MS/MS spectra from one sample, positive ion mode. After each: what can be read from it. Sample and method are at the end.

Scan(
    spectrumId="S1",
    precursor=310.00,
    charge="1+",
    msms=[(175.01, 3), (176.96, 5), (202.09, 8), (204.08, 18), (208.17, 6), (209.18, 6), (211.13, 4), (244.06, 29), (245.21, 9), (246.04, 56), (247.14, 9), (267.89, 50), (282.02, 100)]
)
Reads as inorganic or metal-containing ion. A better scan would help confirm this. RT = 2.9 min CE 35.

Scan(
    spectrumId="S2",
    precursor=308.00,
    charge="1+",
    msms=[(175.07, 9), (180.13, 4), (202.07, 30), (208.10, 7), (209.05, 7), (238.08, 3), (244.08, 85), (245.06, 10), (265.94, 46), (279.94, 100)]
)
Reads as inorganic or metal-containing ion. A better scan would help confirm this. RT = 2.9 min CE 35.

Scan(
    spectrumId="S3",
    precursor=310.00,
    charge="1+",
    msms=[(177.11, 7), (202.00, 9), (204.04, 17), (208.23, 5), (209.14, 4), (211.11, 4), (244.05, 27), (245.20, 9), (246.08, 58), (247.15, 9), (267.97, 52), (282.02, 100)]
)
Reads as inorganic or metal-containing ion. A better scan would help confirm this. RT = 2.9 min CE 35.

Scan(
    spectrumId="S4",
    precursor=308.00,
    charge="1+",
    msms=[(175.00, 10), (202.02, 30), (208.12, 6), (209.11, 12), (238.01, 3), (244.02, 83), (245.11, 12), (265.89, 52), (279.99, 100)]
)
Reads as inorganic or metal-containing ion. A better scan would help confirm this. RT = 2.9 min CE 35.

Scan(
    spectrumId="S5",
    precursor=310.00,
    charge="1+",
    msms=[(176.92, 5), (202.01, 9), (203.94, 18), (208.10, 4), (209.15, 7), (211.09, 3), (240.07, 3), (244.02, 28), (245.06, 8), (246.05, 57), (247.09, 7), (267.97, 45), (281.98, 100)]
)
Reads as inorganic or metal-containing ion. A better scan would help confirm this. RT = 2.9 min CE 35.

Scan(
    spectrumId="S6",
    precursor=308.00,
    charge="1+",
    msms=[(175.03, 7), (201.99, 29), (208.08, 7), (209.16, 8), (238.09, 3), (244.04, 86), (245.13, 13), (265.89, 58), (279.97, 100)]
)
Reads as inorganic or metal-containing ion. A better scan would help confirm this. RT = 2.9 min CE 35.

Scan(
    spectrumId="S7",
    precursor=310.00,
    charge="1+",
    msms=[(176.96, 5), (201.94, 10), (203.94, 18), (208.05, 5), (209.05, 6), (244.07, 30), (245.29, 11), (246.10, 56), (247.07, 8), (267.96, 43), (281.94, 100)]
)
Reads as inorganic or metal-containing ion. A better scan would help confirm this. RT = 2.9 min CE 35.

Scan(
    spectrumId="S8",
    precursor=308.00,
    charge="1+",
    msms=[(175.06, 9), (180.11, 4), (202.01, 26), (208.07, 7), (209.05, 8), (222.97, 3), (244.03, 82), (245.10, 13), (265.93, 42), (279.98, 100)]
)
Reads as inorganic or metal-containing ion. A better scan would help confirm this. RT = 3.0 min CE 35.

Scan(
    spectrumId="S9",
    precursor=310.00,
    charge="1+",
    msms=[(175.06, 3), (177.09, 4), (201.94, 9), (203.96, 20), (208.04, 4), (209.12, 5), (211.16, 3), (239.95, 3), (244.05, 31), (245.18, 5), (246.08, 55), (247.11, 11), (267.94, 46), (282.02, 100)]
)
Reads as inorganic or metal-containing ion. A better scan would help confirm this. RT = 3.0 min CE 35.

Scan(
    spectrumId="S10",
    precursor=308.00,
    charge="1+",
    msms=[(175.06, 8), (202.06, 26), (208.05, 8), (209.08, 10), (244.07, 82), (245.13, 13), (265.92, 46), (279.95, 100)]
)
Reads as inorganic or metal-containing ion. A better scan would help confirm this. RT = 3.0 min CE 35.

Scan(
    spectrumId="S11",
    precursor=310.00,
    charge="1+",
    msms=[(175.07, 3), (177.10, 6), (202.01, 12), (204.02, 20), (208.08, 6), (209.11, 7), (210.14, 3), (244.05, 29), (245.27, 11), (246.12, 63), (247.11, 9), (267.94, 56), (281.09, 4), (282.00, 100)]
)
Reads as inorganic or metal-containing ion. A better scan would help confirm this. RT = 3.0 min CE 35.

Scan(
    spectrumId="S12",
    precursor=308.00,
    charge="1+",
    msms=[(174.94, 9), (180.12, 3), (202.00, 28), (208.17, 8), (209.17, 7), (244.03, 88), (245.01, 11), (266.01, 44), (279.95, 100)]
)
Reads as inorganic or metal-containing ion. A better scan would help confirm this. RT = 3.0 min CE 35.

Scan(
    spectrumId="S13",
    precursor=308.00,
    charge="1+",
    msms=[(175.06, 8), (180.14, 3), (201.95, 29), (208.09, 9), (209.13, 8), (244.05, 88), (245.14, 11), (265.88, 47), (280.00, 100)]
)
Reads as inorganic or metal-containing ion. A better scan would help confirm this. RT = 3.0 min CE 35.

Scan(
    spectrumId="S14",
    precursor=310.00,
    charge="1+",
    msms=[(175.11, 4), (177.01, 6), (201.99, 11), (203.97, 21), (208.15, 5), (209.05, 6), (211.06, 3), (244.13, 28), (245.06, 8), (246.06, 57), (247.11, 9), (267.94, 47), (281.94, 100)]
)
Reads as inorganic or metal-containing ion. A better scan would help confirm this. RT = 3.0 min CE 35.

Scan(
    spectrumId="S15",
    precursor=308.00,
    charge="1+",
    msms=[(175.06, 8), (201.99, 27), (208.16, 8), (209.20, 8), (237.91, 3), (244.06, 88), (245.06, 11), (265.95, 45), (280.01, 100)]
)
Reads as inorganic or metal-containing ion. A better scan would help confirm this. RT = 3.1 min CE 35.

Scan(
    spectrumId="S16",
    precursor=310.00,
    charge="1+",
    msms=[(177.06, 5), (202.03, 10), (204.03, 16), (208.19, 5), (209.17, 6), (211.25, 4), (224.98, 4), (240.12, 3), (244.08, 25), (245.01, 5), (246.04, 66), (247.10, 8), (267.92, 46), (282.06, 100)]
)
Reads as inorganic or metal-containing ion. A better scan would help confirm this. RT = 3.1 min CE 35.

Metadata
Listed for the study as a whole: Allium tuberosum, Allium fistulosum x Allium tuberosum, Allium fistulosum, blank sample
Mass spectrometer: LTQ-FT (Thermo Fisher Scientific)
This injection: cultivar: Kinumidori; tissue: leaf; organism: Allium tuberosum
Project: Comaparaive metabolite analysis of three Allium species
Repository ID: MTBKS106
